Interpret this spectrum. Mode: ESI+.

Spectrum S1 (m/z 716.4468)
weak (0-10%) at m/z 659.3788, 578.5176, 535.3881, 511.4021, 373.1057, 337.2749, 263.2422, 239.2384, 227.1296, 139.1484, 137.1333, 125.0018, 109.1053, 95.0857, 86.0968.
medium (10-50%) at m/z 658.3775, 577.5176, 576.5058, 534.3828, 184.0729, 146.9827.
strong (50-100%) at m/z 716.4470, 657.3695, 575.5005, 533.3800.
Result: Mass differences fit C3H9N to 657.3695. Retention 8.2 min.

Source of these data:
MS platform: impact
Run type: medium control
Medium: ASMDM artificial sputum medium
Time: 72 h
Setting: static 24-well plate, 37 C
Project: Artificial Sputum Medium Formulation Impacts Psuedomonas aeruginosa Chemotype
Tags: artificial sputum medium, ASM, Biofilm
